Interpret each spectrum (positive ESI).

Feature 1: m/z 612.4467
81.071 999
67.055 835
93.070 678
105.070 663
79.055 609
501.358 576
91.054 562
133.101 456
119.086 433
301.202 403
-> Likely formula C34H58O8 ([M+NH4]+, ion C34H62NO8+). (p = 0.78). Energy setting: 27.5.
Assigned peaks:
- 67.055 C5H7+
- 79.055 C6H7+
- 81.071 C6H9+
- 91.054 C7H7+
- 93.070 C7H9+
- 105.070 C8H9+
- 119.086 C9H11+
- 133.101 C10H13+
- 301.202 C16H29O5+
- 501.358 C31H49O5+

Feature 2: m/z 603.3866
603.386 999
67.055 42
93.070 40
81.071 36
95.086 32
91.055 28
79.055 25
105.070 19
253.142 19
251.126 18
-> Ion formula probably C33H56NaO8+. (p = 0.81). Energy setting: 27.5.
Assigned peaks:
- 67.055 C5H7+
- 79.055 C6H7+
- 81.071 C6H9+
- 91.055 C7H7+
- 93.070 C7H9+
- 95.086 C7H11+
- 105.070 C8H9+
- 251.126 C12H20NaO4+
- 253.142 C12H22NaO4+
- 603.386 C33H56NaO8+ (precursor)

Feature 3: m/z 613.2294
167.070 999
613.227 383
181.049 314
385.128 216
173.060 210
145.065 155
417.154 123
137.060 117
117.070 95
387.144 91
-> Ion formula probably C32H37O12+. (p = 0.82). Energy setting: 27.5.
Assigned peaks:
- 117.070 C9H9+
- 137.060 C8H9O2+
- 145.065 C10H9O+
- 167.070 C9H11O3+
- 173.060 C11H9O2+
- 181.049 C9H9O4+
- 385.128 C21H21O7+
- 387.144 C21H23O7+
- 417.154 C22H25O8+
- 613.227 C32H37O12+ (precursor)

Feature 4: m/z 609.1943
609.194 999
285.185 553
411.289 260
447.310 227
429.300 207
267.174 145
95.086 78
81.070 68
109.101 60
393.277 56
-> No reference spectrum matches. No formula scored well. Low-mass fragments fit 109.101 C8H13+, 95.086 C7H11+, 81.070 C6H9+. Energy setting: 27.5.

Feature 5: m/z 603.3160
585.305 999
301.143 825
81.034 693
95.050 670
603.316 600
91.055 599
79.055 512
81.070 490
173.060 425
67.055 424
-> Ion formula probably C33H47O10+. (p = 0.81). Energy setting: 27.5.
Assigned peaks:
- 67.055 C5H7+
- 79.055 C6H7+
- 81.034 C5H5O+
- 81.070 C6H9+
- 91.055 C7H7+
- 95.050 C6H7O+
- 173.060 C11H9O2+
- 301.143 C18H21O4+
- 585.305 C33H45O9+ (H2O lost)
- 603.316 C33H47O10+ (precursor)

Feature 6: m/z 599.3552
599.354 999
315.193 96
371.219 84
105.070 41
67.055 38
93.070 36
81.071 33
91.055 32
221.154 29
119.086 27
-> Ion formula probably C33H52NaO8+. (p = 0.82). Energy setting: 27.5.
Assigned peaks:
- 67.055 C5H7+
- 81.071 C6H9+
- 91.055 C7H7+
- 93.070 C7H9+
- 105.070 C8H9+
- 119.086 C9H11+
- 221.154 C14H21O2+
- 315.193 C18H28NaO3+
- 371.219 C21H32NaO4+
- 599.354 C33H52NaO8+ (precursor)
Possible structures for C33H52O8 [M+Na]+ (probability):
- CCC(OC(C)=O)C(C)C1OC1CC(C)C=CC=C(C)C1OC(=O)CC(C)CCC(C)(O)C(OC(C)=O)C=CC1C, p=0.09
- CCC(OC(C)=O)C(C)C1OC1CC(C)C=CC=C(C)C1OC(=O)CC(C)CCC(C)(C)C(OC(=O)O)C=CC1C, p=0.06
- none of these, p=0.85

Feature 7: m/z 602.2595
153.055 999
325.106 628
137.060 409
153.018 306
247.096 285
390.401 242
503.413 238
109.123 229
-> Ion formula probably C31H40NO11+. (p = 0.52). Energy setting: 27.5.
Assigned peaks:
- 137.060 C8H9O2+
- 153.018 C7H5O4+
- 153.055 C8H9O3+
- 247.096 C14H15O4+
Possible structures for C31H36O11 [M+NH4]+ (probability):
- COc1cc(C2OCC3C(c4cc(OC)c(OC(CO)C(O)c5cccc(O)c5OC)c(OC)c4)OCC23)ccc1O, p=0.11
- none of these, p=0.89

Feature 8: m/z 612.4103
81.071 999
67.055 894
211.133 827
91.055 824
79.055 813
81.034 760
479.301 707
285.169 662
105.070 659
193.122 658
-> Ion formula probably C33H58NO9+. (p = 0.63). Energy setting: 27.5.
Assigned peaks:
- 67.055 C5H7+
- 79.055 C6H7+
- 81.034 C5H5O+
- 81.071 C6H9+
- 91.055 C7H7+
- 105.070 C8H9+
- 193.122 C12H17O2+
- 211.133 C12H19O3+
- 285.169 C15H25O5+
- 479.301 C27H43O7+

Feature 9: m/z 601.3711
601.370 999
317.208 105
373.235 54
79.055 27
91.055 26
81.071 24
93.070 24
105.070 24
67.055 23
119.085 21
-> Ion formula probably C33H54NaO8+. Energy setting: 27.5.
Assigned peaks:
- 67.055 C5H7+
- 79.055 C6H7+
- 81.071 C6H9+
- 91.055 C7H7+
- 93.070 C7H9+
- 105.070 C8H9+
- 119.085 C9H11+
- 317.208 C18H30NaO3+
- 373.235 C21H34NaO4+
- 601.370 C33H54NaO8+ (precursor)

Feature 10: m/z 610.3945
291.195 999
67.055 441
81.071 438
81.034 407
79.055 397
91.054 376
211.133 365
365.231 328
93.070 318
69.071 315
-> Likely formula C33H52O9 ([M+NH4]+, ion C33H56NO9+). (p = 0.88). Energy setting: 27.5.
Assigned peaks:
- 67.055 C5H7+
- 69.071 C5H9+
- 79.055 C6H7+
- 81.034 C5H5O+
- 81.071 C6H9+
- 91.054 C7H7+
- 93.070 C7H9+
- 211.133 C12H19O3+
- 291.195 C18H27O3+
- 365.231 C21H33O5+

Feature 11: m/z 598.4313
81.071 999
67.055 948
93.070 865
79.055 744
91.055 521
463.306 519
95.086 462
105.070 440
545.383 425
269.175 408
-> Likely formula C33H56O8 ([M+NH4]+, ion C33H60NO8+). (p = 0.80). Energy setting: 27.5.
Assigned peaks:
- 67.055 C5H7+
- 79.055 C6H7+
- 81.071 C6H9+
- 91.055 C7H7+
- 93.070 C7H9+
- 95.086 C7H11+
- 105.070 C8H9+
- 269.175 C15H25O4+
- 545.383 C33H53O6+ (2 H2O + NH3 lost)

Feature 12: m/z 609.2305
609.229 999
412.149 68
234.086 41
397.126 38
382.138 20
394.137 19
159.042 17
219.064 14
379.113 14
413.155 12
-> [M+Na]+ of C31H38O11; best candidate, uncertain: COc1cc(C(O)C(CO)Oc2c(OC)cc(C3Oc4c(OC)cc(CCCO)cc4C3CO)cc2OC)ccc1O. Likely class: 2-arylbenzofuran flavonoids. (p = 0.53). Energy setting: 27.5.
Assigned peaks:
- 159.042 C8H8NaO2+
- 219.064 C10H12NaO4+
- 234.086 C11H15NaO4+•
- 382.138 C20H23NaO6+•
- 397.126 C20H22NaO7+
- 412.149 C21H25NaO7+•
- 609.229 C31H38NaO11+ (precursor)
Possible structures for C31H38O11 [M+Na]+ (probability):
- COc1cc(C(O)C(CO)Oc2c(OC)cc(C3Oc4c(OC)cc(CCCO)cc4C3CO)cc2OC)ccc1O, p=0.53
- COc1cc(CC2COC(c3cc(OC)c(OC(CO)C(O)c4ccc(O)c(OC)c4)c(OC)c3)C2CO)ccc1O, p=0.09
- COc1ccc(C(O)C(CO)Oc2c(OC)cc(C3Oc4c(OC)cc(CCCO)cc4C3CO)cc2OC)cc1O, p=0.06
- COc1cc(C(O)C(CO)Oc2c(OC)cc(C3OC(CO)c4cc(CCCO)cc(OC)c43)cc2OC)ccc1O, p=0.05
- none of these, p=0.27

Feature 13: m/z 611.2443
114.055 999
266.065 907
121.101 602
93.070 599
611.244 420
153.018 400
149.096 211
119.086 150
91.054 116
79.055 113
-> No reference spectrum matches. Tentative formulas, best first: C28H39N2O13+ 0.51. Under C28H39N2O13+: fragment formulas: 266.065 C12H12NO6+, 153.018 C7H5O4+, 149.096 C10H13O+, 121.101 C9H13+, 119.086 C9H11+, 114.055 C5H8NO2+, 93.070 C7H9+, 91.054 C7H7+, 79.055 C6H7+. Energy setting: 27.5.

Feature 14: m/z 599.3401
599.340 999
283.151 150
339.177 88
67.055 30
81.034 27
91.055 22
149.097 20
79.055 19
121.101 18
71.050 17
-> Ion formula probably C29H52NaO11+. (p = 0.59). Energy setting: 27.5.
Assigned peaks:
- 67.055 C5H7+
- 71.050 C4H7O+
- 79.055 C6H7+
- 81.034 C5H5O+
- 91.055 C7H7+
- 121.101 C9H13+
- 149.097 C10H13O+
- 283.151 C13H24NaO5+
- 339.177 C16H28NaO6+
- 599.340 C29H52NaO11+ (precursor)

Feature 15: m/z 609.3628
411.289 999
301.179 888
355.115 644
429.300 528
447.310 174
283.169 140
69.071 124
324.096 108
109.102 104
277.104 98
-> Ion formula C33H53O10+; adduct and structure open. Likely class: Steroids and steroid derivatives. (p = 0.99). Energy setting: 27.5.
Assigned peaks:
- 69.071 C5H9+
- 109.102 C8H13+
- 283.169 C19H23O2+
- 301.179 C19H25O3+
- 411.289 C27H39O3+
- 429.300 C27H41O4+
- 447.310 C27H43O5+
Possible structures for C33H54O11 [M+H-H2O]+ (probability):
- ecdysone 25-O-glucopyranoside, CC(C(O)CCC(C)(C)OC1OC(CO)C(O)C(O)C1O)C1CCC2(O)C3=CC(=O)C4CC(O)C(O)CC4(C)C3CCC12C, p=0.30
- Ponasteroside A, CC(C)CCC(O)C(C)(O)C1CCC2(O)C3=CC(=O)C4CC(OC5OC(CO)C(O)C(O)C5O)C(O)CC4(C)C3CCC12C, p=0.12
- none of these, p=0.58

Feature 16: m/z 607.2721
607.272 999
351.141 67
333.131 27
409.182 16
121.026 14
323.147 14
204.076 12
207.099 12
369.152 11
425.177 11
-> Ion formula probably C29H44NaO12+. (p = 0.69). Energy setting: 27.5.
Assigned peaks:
- 121.026 C5H6NaO2+
- 204.076 C10H13NaO3+•
- 207.099 C10H16NaO3+
- 323.147 C15H24NaO6+
- 333.131 C16H22NaO6+
- 351.141 C16H24NaO7+
- 369.152 C16H26NaO8+
- 607.272 C29H44NaO12+ (precursor)

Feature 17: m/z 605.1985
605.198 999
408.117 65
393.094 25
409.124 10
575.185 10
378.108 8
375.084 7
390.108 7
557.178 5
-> [M+Na]+ of C31H34O11; a weak lead is buddlenol A, COc1cc(C(O)C(CO)Oc2c(OC)cc(C3Oc4c(OC)cc(C=CC=O)cc4C3CO)cc2OC)ccc1O or something close to it. Likely class: 2-arylbenzofuran flavonoids. (p = 0.51). Energy setting: 27.5.
Assigned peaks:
- 375.084 C20H16NaO6+
- 378.108 C20H19NaO6+•
- 390.108 C21H19NaO6+•
- 393.094 C20H18NaO7+
- 408.117 C21H21NaO7+•
- 557.178 C30H30NaO9+ (CH4O2 lost)
- 605.198 C31H34NaO11+ (precursor)
Possible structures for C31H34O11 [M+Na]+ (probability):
- buddlenol A, COc1cc(C(O)C(CO)Oc2c(OC)cc(C3Oc4c(OC)cc(C=CC=O)cc4C3CO)cc2OC)ccc1O, p=0.41
- none of these, p=0.59

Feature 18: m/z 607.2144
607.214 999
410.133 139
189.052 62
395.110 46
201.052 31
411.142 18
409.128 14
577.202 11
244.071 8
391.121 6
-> Likely formula C31H36O11 ([M+Na]+, ion C31H36NaO11+). (p = 0.90). Energy setting: 27.5.
Assigned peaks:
- 189.052 C9H10NaO3+
- 201.052 C10H10NaO3+
- 391.121 C14H24NaO11+
- 395.110 C20H20NaO7+
- 410.133 C21H23NaO7+•
- 411.142 C21H24NaO7+
- 607.214 C31H36NaO11+ (precursor)
Possible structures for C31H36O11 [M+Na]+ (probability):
- buddlenol B, COc1cc(C(O)C(CO)Oc2c(OC)cc(C3Oc4c(OC)cc(C=CCO)cc4C3CO)cc2OC)ccc1O, p=0.25
- Hedyotol C, COc1cc(C(O)C(CO)Oc2c(OC)cc(C3OCC4C(c5ccc(O)c(OC)c5)OCC34)cc2OC)ccc1O, p=0.23
- none of these, p=0.52

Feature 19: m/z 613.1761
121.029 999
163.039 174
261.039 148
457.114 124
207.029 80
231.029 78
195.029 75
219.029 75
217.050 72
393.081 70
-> [M+H]+ of C27H32O16; a weak lead is O=C(CC(=O)c1c(O)c(C2OC(CO)C(O)C(O)C2O)c(O)c(C2OC(CO)C(O)C(O)C2O)c1O)c1ccc(O)cc1 or something close to it. (p = 0.51). Energy setting: 27.5.
Assigned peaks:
- 121.029 C7H5O2+
- 163.039 C9H7O3+
- 195.029 C9H7O5+
- 207.029 C10H7O5+
- 217.050 C12H9O4+
- 219.029 C11H7O5+
- 231.029 C12H7O5+
- 261.039 C13H9O6+
- 393.081 C18H17O10+
Possible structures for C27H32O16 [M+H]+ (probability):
- O=C(CC(=O)c1c(O)c(C2OC(CO)C(O)C(O)C2O)c(O)c(C2OC(CO)C(O)C(O)C2O)c1O)c1ccc(O)cc1, p=0.38
- O=C1CC(O)(c2ccc(O)cc2)Oc2c1c(O)c(C1OC(CO)C(O)C(O)C1O)c(O)c2C1OC(CO)C(O)C(O)C1O, p=0.13
- none of these, p=0.49

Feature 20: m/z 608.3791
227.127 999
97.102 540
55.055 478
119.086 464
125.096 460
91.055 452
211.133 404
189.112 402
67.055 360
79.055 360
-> Ion formula probably C33H54NO9+. (p = 0.84). Energy setting: 27.5.
Assigned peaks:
- 55.055 C4H7+
- 67.055 C5H7+
- 79.055 C6H7+
- 91.055 C7H7+
- 97.102 C7H13+
- 119.086 C9H11+
- 125.096 C8H13O+
- 189.112 C9H17O4+
- 211.133 C12H19O3+
- 227.127 C12H19O4+

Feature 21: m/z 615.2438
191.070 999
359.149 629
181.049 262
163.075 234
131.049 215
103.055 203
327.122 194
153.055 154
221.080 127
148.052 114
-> Likely formula C32H38O12 ([M+H]+, ion C32H39O12+). (p = 0.89). Energy setting: 27.5.
Assigned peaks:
- 103.055 C8H7+
- 131.049 C9H7O+
- 148.052 C9H8O2+•
- 153.055 C8H9O3+
- 163.075 C10H11O2+
- 181.049 C9H9O4+
- 191.070 C11H11O3+
- 327.122 C19H19O5+
- 359.149 C20H23O6+
Possible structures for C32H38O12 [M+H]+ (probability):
- COc1cc(C(=O)C(CO)Oc2c(OC)cc(C3Oc4c(OC)cc(CCCO)cc4C3CO)cc2OC)cc(OC)c1O (in silico), p=0.21
- none of these, p=0.79

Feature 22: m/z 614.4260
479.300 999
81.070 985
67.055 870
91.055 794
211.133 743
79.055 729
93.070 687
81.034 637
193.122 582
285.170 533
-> Likely formula C33H56O9 ([M+NH4]+, ion C33H60NO9+). (p = 0.81). Energy setting: 27.5.
Assigned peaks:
- 67.055 C5H7+
- 79.055 C6H7+
- 81.034 C5H5O+
- 81.070 C6H9+
- 91.055 C7H7+
- 93.070 C7H9+
- 193.122 C12H17O2+
- 211.133 C12H19O3+
- 285.170 C15H25O5+

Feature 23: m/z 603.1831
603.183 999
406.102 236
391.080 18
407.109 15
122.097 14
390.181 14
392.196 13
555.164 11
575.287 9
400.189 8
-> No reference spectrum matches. Tentative formulas, best first: C29H35N2O8S2+ 0.22. Low-mass fragments fit 122.097 C8H12N+. Energy setting: 27.5.

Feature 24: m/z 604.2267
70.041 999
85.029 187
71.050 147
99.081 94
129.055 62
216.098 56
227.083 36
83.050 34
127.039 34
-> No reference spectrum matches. No formula scored well. Low-mass fragments fit 129.055 C6H9O3+, 99.081 C6H11O+, 85.029 C4H5O2+, 71.050 C4H7O+. Energy setting: 27.5.

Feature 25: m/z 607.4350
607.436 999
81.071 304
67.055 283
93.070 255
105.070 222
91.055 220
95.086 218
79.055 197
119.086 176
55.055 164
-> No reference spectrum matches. No formula scored well. Low-mass fragments fit 119.086 C9H11+, 105.070 C8H9+, 95.086 C7H11+, 93.070 C7H9+, 91.055 C7H7+, 81.071 C6H9+, 79.055 C6H7+. Possible markers: 91.055 (benzyl or tropylium). Energy setting: 27.5.

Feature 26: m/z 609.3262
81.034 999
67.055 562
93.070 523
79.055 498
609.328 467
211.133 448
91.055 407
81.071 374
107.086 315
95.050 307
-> Ion formula probably C32H49O11+. (p = 0.81). Energy setting: 27.5.
Assigned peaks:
- 67.055 C5H7+
- 79.055 C6H7+
- 81.034 C5H5O+
- 81.071 C6H9+
- 91.055 C7H7+
- 93.070 C7H9+
- 95.050 C6H7O+
- 107.086 C8H11+
- 211.133 C12H19O3+
- 609.328 C32H49O11+ (precursor)

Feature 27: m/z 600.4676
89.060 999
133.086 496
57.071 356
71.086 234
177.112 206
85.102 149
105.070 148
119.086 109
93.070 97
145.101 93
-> Likely Polidocanol, CCCCCCCCCCCCOCCOCCOCCOCCOCCOCCOCCOCCOCCO or a close isomer (C30H62O10, [M+NH4]+). Likely class: Organooxygen compounds. (p = 0.88). Energy setting: 27.5.
Assigned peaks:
- 57.071 C4H9+
- 71.086 C5H11+
- 85.102 C6H13+
- 89.060 C4H9O2+
- 93.070 C7H9+
- 105.070 C8H9+
- 119.086 C9H11+
- 133.086 C6H13O3+
- 145.101 C11H13+
- 177.112 C8H17O4+
Possible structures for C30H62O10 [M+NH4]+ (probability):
- Polidocanol, CCCCCCCCCCCCOCCOCCOCCOCCOCCOCCOCCOCCOCCO, p=0.88
- none of these, p=0.12

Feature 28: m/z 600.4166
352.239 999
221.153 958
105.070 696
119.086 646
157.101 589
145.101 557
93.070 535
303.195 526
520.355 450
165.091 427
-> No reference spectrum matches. No formula scored well. Low-mass fragments fit 157.101 C12H13+, 145.101 C11H13+, 119.086 C9H11+, 105.070 C8H9+, 93.070 C7H9+. Energy setting: 27.5.

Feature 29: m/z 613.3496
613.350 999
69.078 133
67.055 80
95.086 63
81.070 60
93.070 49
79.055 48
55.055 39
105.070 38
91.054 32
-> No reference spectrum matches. No formula scored well. Low-mass fragments fit 105.070 C8H9+, 95.086 C7H11+, 93.070 C7H9+, 91.054 C7H7+, 81.070 C6H9+, 79.055 C6H7+, 67.055 C5H7+. Possible markers: 91.054 (benzyl or tropylium). Energy setting: 27.5.

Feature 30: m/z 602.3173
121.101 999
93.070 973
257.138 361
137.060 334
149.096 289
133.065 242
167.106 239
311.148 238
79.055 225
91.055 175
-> Ion formula probably C29H48NO12+. (p = 0.88). Energy setting: 27.5.
Assigned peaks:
- 79.055 C6H7+
- 91.055 C7H7+
- 93.070 C7H9+
- 121.101 C9H13+
- 133.065 C9H9O+
- 137.060 C8H9O2+
- 149.096 C10H13O+
- 167.106 C10H15O2+
- 257.138 C13H21O5+
- 311.148 C16H23O6+

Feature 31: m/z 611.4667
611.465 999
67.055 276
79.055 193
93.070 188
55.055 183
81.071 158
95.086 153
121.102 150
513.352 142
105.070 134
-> Ion formula probably C39H63O5+. (p = 0.64). Energy setting: 27.5.
Assigned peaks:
- 55.055 C4H7+
- 67.055 C5H7+
- 79.055 C6H7+
- 81.071 C6H9+
- 93.070 C7H9+
- 95.086 C7H11+
- 105.070 C8H9+
- 121.102 C9H13+
- 611.465 C39H63O5+ (precursor)

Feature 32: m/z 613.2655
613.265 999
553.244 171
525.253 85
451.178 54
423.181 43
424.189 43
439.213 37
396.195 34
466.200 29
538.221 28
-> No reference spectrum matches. Tentative formulas, best first: C28H46NaO11S+ 0.26. Losses from the precursor: C2H4O2 to 553.244. Energy setting: 27.5.

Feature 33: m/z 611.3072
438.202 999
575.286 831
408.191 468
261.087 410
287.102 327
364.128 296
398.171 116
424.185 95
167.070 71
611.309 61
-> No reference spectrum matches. Tentative formulas, best first: C32H43N4O8+ 0.18. Losses from the precursor: 2 H2O to 575.286. Energy setting: 27.5.

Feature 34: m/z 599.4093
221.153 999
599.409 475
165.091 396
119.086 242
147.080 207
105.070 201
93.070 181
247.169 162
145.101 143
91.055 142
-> Ion formula probably C40H55O4+. (p = 0.81). Energy setting: 27.5.
Assigned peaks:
- 91.055 C7H7+
- 93.070 C7H9+
- 105.070 C8H9+
- 119.086 C9H11+
- 145.101 C11H13+
- 147.080 C10H11O+
- 165.091 C10H13O2+
- 221.153 C14H21O2+
- 247.169 C16H23O2+
- 599.409 C40H55O4+ (precursor)

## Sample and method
Study organism: Stachyurus yunnanensis
Mass spectrometer: Q Exactive
Data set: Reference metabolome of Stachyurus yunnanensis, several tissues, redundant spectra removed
